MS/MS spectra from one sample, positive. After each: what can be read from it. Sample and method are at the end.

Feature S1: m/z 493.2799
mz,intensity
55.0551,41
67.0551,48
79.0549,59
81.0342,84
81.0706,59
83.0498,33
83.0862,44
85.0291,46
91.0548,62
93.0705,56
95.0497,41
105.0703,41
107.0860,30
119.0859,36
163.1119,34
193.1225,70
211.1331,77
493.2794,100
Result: Best ion formula, uncertain: C27H41O8+. (p = 0.81). Collision energy 27.5.
Annotated peaks: 55.0551 C4H7+ | 67.0551 C5H7+ | 79.0549 C6H7+ | 81.0342 C5H5O+ | 81.0706 C6H9+ | 83.0498 C5H7O+ | 83.0862 C6H11+ | 85.0291 C4H5O2+ | 91.0548 C7H7+ | 93.0705 C7H9+ | 95.0497 C6H7O+ | 105.0703 C8H9+ | 107.0860 C8H11+ | 119.0859 C9H11+ | 163.1119 C11H15O+ | 193.1225 C12H17O2+ | 211.1331 C12H19O3+ | 493.2794 precursor

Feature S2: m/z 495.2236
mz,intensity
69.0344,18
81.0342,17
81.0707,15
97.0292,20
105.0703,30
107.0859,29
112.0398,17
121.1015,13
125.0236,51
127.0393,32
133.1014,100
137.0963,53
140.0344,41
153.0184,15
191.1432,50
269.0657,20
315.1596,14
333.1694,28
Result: Precursor loses C6H12O6 to 315.1596. Small ions: 140.0344 C6H6NO3+, 137.0963 C9H13O+, 133.1014 C10H13+, 127.0393 C6H7O3+, 125.0236 C6H5O3+, 121.1015 C9H13+, 112.0398 C5H6NO2+, 107.0859 C8H11+, 105.0703 C8H9+. Collision energy 27.5.

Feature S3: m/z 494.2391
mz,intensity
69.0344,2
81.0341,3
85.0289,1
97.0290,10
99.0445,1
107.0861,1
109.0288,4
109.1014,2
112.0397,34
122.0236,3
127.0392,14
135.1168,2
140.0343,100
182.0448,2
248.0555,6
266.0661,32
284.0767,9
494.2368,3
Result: Best ion formula, uncertain: C25H36NO9+. (p = 0.59). Collision energy 27.5.
Annotated peaks: 97.0290 C5H5O2+ | 112.0397 C5H6NO2+ | 127.0392 C6H7O3+ | 140.0343 C6H6NO3+ | 248.0555 C12H10NO5+ | 266.0661 C12H12NO6+ | 284.0767 C12H14NO7+ | 494.2368 precursor

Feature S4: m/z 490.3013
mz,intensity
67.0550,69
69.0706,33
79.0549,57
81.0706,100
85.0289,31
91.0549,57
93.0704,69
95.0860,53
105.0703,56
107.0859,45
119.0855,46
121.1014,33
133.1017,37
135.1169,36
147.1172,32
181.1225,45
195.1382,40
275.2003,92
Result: Best ion formula, uncertain: C24H44NO9+. (p = 0.64). Collision energy 27.5.
Annotated peaks: 67.0550 C5H7+ | 69.0706 C5H9+ | 79.0549 C6H7+ | 81.0706 C6H9+ | 85.0289 C4H5O2+ | 91.0549 C7H7+ | 93.0704 C7H9+ | 95.0860 C7H11+ | 105.0703 C8H9+ | 107.0859 C8H11+ | 119.0855 C9H11+ | 121.1014 C9H13+ | 133.1017 C10H13+ | 135.1169 C10H15+ | 147.1172 C11H15+ | 181.1225 C11H17O2+ | 195.1382 C12H19O2+

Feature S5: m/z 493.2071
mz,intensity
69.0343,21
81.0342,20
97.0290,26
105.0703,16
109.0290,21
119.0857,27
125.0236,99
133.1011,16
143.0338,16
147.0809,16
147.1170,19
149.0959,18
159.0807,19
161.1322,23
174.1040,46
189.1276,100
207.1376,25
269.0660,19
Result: Best ion formula, uncertain: C25H33O10+. (p = 0.85). Collision energy 27.5.
Annotated peaks: 69.0343 C4H5O+ | 81.0342 C5H5O+ | 97.0290 C5H5O2+ | 105.0703 C8H9+ | 109.0290 C6H5O2+ | 119.0857 C9H11+ | 125.0236 C6H5O3+ | 133.1011 C10H13+ | 143.0338 C6H7O4+ | 147.0809 C10H11O+ | 147.1170 C11H15+ | 149.0959 C10H13O+ | 159.0807 C11H11O+ | 161.1322 C12H17+ | 174.1040 C12H14O+• | 189.1276 C13H17O+ | 207.1376 C13H19O2+ | 269.0660 C12H13O7+

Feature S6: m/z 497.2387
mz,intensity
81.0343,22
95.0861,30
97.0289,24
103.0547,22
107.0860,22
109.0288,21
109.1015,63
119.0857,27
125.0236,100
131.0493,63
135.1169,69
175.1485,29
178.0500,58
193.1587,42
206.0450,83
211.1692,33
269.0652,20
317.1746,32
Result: Best ion formula, uncertain: C25H37O10+. (p = 0.84). Collision energy 27.5.
Annotated peaks: 81.0343 C5H5O+ | 95.0861 C7H11+ | 97.0289 C5H5O2+ | 103.0547 C8H7+ | 107.0860 C8H11+ | 109.0288 C6H5O2+ | 109.1015 C8H13+ | 119.0857 C9H11+ | 125.0236 C6H5O3+ | 131.0493 C9H7O+ | 135.1169 C10H15+ | 175.1485 C13H19+ | 193.1587 C13H21O+ | 211.1692 C13H23O2+ | 269.0652 C12H13O7+ | 317.1746 C19H25O4+ (C6H12O6 lost)

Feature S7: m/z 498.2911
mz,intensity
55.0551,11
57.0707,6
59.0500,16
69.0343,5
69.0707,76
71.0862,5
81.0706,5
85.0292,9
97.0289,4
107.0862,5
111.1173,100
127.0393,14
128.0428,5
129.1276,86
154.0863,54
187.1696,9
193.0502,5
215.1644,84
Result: Best ion formula, uncertain: C22H44NO11+. (p = 0.63). Collision energy 27.5.
Annotated peaks: 55.0551 C4H7+ | 57.0707 C4H9+ | 59.0500 C3H7O+ | 69.0343 C4H5O+ | 69.0707 C5H9+ | 71.0862 C5H11+ | 81.0706 C6H9+ | 85.0292 C4H5O2+ | 97.0289 C5H5O2+ | 107.0862 C8H11+ | 111.1173 C8H15+ | 127.0393 C6H7O3+ | 129.1276 C8H17O+ | 154.0863 C8H12NO2+ | 187.1696 C11H23O2+ | 193.0502 C10H9O4+ | 215.1644 C12H23O3+

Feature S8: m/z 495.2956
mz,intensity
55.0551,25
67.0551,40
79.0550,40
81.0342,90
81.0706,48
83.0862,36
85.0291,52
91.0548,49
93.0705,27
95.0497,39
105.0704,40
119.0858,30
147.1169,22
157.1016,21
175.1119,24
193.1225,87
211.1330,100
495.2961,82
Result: Best ion formula, uncertain: C27H43O8+. (p = 0.83). Collision energy 27.5.
Annotated peaks: 55.0551 C4H7+ | 67.0551 C5H7+ | 79.0550 C6H7+ | 81.0342 C5H5O+ | 81.0706 C6H9+ | 83.0862 C6H11+ | 85.0291 C4H5O2+ | 91.0548 C7H7+ | 93.0705 C7H9+ | 95.0497 C6H7O+ | 105.0704 C8H9+ | 119.0858 C9H11+ | 147.1169 C11H15+ | 157.1016 C12H13+ | 175.1119 C12H15O+ | 193.1225 C12H17O2+ | 211.1330 C12H19O3+ | 495.2961 precursor

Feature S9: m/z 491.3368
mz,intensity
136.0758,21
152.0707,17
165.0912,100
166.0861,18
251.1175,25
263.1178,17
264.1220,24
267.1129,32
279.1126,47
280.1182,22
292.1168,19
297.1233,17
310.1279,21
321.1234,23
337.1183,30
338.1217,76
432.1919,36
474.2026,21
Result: Small ions: 165.0912 C10H13O2+, 152.0707 C8H10NO2+, 136.0758 C8H10NO+. Commonly read as 136.0758 (tyrosine immonium), though other structures fit. Collision energy 27.5.

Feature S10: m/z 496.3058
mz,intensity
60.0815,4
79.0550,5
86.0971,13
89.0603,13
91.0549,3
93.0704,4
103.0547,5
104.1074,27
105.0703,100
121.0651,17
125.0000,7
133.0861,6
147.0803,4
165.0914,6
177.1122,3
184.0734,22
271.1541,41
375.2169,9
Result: Ranked ion formulas (unconfirmed): C30H42NO5+ 0.81. Under C30H42NO5+: fragments: 375.2169 C22H31O5+, 271.1541 C14H23O5+, 165.0914 C10H13O2+, 121.0651 C8H9O+, 105.0703 C8H9+, 104.1074 C5H14NO+, 103.0547 C8H7+, 86.0971 C5H12N+, 79.0550 C6H7+. Collision energy 27.5.

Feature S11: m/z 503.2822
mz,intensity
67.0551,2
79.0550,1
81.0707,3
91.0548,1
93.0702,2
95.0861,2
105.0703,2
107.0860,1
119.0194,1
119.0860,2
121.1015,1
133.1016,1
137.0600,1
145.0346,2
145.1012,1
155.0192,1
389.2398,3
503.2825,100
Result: Small ions: 145.1012 C11H13+, 137.0600 C8H9O2+, 133.1016 C10H13+, 121.1015 C9H13+, 119.0860 C9H11+, 107.0860 C8H11+, 105.0703 C8H9+, 95.0861 C7H11+, 93.0702 C7H9+, 91.0548 C7H7+. Commonly read as 91.0548 (benzyl or tropylium), though other structures fit. Collision energy 27.5.

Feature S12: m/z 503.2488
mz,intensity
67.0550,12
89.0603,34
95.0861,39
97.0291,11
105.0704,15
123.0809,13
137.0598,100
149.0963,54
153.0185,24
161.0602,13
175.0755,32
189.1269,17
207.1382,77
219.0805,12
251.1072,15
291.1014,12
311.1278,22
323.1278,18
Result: C24H39O11+; most likely C24H38O11 as [M+H]+. No structure assigned. (p = 0.76). Collision energy 27.5.
Annotated peaks: 67.0550 C5H7+ | 89.0603 C4H9O2+ | 95.0861 C7H11+ | 97.0291 C5H5O2+ | 105.0704 C8H9+ | 123.0809 C8H11O+ | 137.0598 C8H9O2+ | 149.0963 C10H13O+ | 153.0185 C7H5O4+ | 161.0602 C10H9O2+ | 175.0755 C11H11O2+ | 189.1269 C13H17O+ | 207.1382 C13H19O2+ | 219.0805 C16H11O+ | 251.1072 C17H15O2+

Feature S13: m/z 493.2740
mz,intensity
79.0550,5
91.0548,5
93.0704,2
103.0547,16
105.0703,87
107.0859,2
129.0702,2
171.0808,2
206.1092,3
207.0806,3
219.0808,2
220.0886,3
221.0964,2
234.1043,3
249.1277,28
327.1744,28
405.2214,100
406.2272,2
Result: Ranked ion formulas (unconfirmed): C34H37O3+ 0.84. Top candidate: [M+H]+ of C34H36O3. Under C34H37O3+: assigned ions: 405.2214 C30H29O+, 327.1744 C24H23O+, 249.1277 C18H17O+, 105.0703 C8H9+, 103.0547 C8H7+, 91.0548 C7H7+, 79.0550 C6H7+. Collision energy 27.5.

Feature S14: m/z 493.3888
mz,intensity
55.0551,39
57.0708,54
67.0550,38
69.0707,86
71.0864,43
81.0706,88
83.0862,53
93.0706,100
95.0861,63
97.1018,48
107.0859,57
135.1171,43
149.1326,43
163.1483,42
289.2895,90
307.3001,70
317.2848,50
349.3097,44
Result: Best ion formula, uncertain: C30H53O5+. (p = 0.85). Collision energy 27.5.
Annotated peaks: 55.0551 C4H7+ | 57.0708 C4H9+ | 67.0550 C5H7+ | 69.0707 C5H9+ | 71.0864 C5H11+ | 81.0706 C6H9+ | 83.0862 C6H11+ | 93.0706 C7H9+ | 95.0861 C7H11+ | 97.1018 C7H13+ | 107.0859 C8H11+ | 135.1171 C10H15+ | 149.1326 C11H17+ | 163.1483 C12H19+ | 289.2895 C21H37+ | 307.3001 C21H39O+ (C9H14O4 lost) | 317.2848 C22H37O+ (C8H16O4 lost) | 349.3097 C23H41O2+ (C7H12O3 lost)

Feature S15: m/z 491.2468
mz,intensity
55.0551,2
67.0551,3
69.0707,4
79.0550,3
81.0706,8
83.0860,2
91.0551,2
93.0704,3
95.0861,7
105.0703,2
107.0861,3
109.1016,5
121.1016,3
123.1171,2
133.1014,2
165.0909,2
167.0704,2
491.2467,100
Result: Small ions: 133.1014 C10H13+, 123.1171 C9H15+, 121.1016 C9H13+, 109.1016 C8H13+, 107.0861 C8H11+, 105.0703 C8H9+, 95.0861 C7H11+, 93.0704 C7H9+, 83.0860 C6H11+. Collision energy 27.5.

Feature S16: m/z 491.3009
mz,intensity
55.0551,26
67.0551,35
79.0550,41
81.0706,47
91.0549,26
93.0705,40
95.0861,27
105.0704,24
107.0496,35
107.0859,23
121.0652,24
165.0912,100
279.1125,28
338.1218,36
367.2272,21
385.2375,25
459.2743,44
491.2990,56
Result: Best ion formula, uncertain: C28H43O7+. (p = 0.56). Collision energy 27.5.
Annotated peaks: 55.0551 C4H7+ | 67.0551 C5H7+ | 79.0550 C6H7+ | 81.0706 C6H9+ | 91.0549 C7H7+ | 93.0705 C7H9+ | 95.0861 C7H11+ | 105.0704 C8H9+ | 107.0496 C7H7O+ | 107.0859 C8H11+ | 121.0652 C8H9O+ | 165.0912 C10H13O2+ | 385.2375 C24H33O4+ (C4H10O3 lost) | 459.2743 C27H39O6+ (CH4O lost) | 491.2990 precursor

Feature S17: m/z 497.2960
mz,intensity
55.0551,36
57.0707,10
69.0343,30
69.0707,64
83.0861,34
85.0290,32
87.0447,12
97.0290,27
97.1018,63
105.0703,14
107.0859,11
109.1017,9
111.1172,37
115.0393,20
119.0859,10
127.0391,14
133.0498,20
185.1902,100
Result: Small ions: 133.0498 C5H9O4+, 127.0391 C6H7O3+, 119.0859 C9H11+, 115.0393 C5H7O3+, 111.1172 C8H15+, 109.1017 C8H13+, 107.0859 C8H11+, 105.0703 C8H9+, 97.1018 C7H13+, 97.0290 C5H5O2+, 85.0290 C4H5O2+, 83.0861 C6H11+. Collision energy 27.5.

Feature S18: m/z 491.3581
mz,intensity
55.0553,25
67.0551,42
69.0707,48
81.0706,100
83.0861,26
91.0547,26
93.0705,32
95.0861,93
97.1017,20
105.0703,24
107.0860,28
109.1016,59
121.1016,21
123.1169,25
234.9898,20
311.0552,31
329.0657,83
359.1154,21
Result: Small ions: 123.1169 C9H15+, 121.1016 C9H13+, 109.1016 C8H13+, 107.0860 C8H11+, 105.0703 C8H9+, 97.1017 C7H13+, 95.0861 C7H11+, 93.0705 C7H9+, 91.0547 C7H7+, 83.0861 C6H11+. Commonly read as 91.0547 (benzyl or tropylium), though other structures fit. Collision energy 27.5.

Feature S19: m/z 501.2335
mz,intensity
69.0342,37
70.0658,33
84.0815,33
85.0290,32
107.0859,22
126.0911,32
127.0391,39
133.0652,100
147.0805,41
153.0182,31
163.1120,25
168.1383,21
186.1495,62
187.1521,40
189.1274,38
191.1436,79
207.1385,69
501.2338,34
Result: Small ions: 168.1383 C10H18NO+, 163.1120 C11H15O+, 153.0182 C7H5O4+, 127.0391 C6H7O3+, 126.0911 C7H12NO+, 107.0859 C8H11+, 85.0290 C4H5O2+. Collision energy 27.5.

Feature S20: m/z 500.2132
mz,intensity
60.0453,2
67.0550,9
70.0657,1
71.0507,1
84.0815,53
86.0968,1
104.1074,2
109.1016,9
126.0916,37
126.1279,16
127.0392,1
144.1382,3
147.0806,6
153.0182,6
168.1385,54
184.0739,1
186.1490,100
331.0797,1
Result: Small ions: 168.1385 C10H18NO+, 153.0182 C7H5O4+, 126.1279 C8H16N+, 126.0916 C7H12NO+, 109.1016 C8H13+. Collision energy 27.5.

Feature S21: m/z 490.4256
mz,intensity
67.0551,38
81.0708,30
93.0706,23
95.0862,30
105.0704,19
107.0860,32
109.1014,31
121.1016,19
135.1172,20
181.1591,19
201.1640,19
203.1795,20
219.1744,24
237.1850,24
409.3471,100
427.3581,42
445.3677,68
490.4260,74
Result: C31H56NO3+; most likely C31H52O3 as [M+NH4]+. No structure assigned. (p = 0.82). Collision energy 27.5.
Annotated peaks: 67.0551 C5H7+ | 81.0708 C6H9+ | 93.0706 C7H9+ | 95.0862 C7H11+ | 105.0704 C8H9+ | 107.0860 C8H11+ | 109.1014 C8H13+ | 121.1016 C9H13+ | 135.1172 C10H15+ | 181.1591 C12H21O+ | 201.1640 C15H21+ | 203.1795 C15H23+ | 219.1744 C15H23O+ | 237.1850 C15H25O2+ | 409.3471 C29H45O+ (C2H11NO2 lost) | 427.3581 C29H47O2+ (C2H9NO lost) | 445.3677 C29H49O3+ (C2H7N lost) | 490.4260 precursor

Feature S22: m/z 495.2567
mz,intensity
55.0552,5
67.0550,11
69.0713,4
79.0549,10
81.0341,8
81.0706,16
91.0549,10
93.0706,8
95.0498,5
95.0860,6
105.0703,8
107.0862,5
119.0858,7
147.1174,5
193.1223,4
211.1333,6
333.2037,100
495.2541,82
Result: Precursor loses C6H10O5 to 333.2037. Small ions: 147.1174 C11H15+, 119.0858 C9H11+, 107.0862 C8H11+, 105.0703 C8H9+, 95.0860 C7H11+. Collision energy 27.5.

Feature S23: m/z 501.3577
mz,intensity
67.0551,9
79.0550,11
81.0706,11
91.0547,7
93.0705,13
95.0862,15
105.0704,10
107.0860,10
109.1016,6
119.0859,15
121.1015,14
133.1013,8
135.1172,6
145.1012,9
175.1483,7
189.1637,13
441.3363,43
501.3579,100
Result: C31H49O5+; most likely C31H48O5 as [M+H]+. No structure assigned. (p = 0.85). Collision energy 27.5.
Annotated peaks: 67.0551 C5H7+ | 79.0550 C6H7+ | 81.0706 C6H9+ | 91.0547 C7H7+ | 93.0705 C7H9+ | 95.0862 C7H11+ | 105.0704 C8H9+ | 107.0860 C8H11+ | 109.1016 C8H13+ | 119.0859 C9H11+ | 121.1015 C9H13+ | 133.1013 C10H13+ | 135.1172 C10H15+ | 145.1012 C11H13+ | 175.1483 C13H19+ | 189.1637 C14H21+ | 441.3363 C29H45O3+ (C2H4O2 lost) | 501.3579 precursor

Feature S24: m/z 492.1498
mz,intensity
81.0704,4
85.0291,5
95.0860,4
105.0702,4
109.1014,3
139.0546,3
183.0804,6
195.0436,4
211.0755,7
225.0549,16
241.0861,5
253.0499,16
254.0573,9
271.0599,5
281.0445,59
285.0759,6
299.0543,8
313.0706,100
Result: C23H26NO11+; most likely C23H22O11 as [M+NH4]+. No structure assigned. (p = 0.82). Collision energy 27.5.
Annotated peaks: 85.0291 C4H5O2+ | 95.0860 C7H11+ | 183.0804 C13H11O+ | 195.0436 C13H7O2+ | 211.0755 C14H11O2+ | 225.0549 C14H9O3+ | 241.0861 C15H13O3+ | 253.0499 C15H9O4+ | 271.0599 C15H11O5+ | 281.0445 C16H9O5+ | 285.0759 C16H13O5+ | 313.0706 C17H13O6+ (C6H13NO5 lost)

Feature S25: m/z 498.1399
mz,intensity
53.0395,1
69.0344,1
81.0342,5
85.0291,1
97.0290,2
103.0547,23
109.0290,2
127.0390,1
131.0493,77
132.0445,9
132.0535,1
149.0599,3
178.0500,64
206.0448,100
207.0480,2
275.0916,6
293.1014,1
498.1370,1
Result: Ranked ion formulas (unconfirmed): C25H24NO10+ 0.88. Under C25H24NO10+: main product ions: 275.0916 C15H15O5+, 206.0448 C10H8NO4+, 178.0500 C9H8NO3+, 132.0445 C8H6NO+, 131.0493 C9H7O+, 103.0547 C8H7+, 81.0342 C5H5O+. Collision energy 27.5.

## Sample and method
Source given for the study: Punica granatum
Mass spectrometer: Q Exactive
Title: Reference metabolome of Punica granatum, several tissues, redundant spectra removed
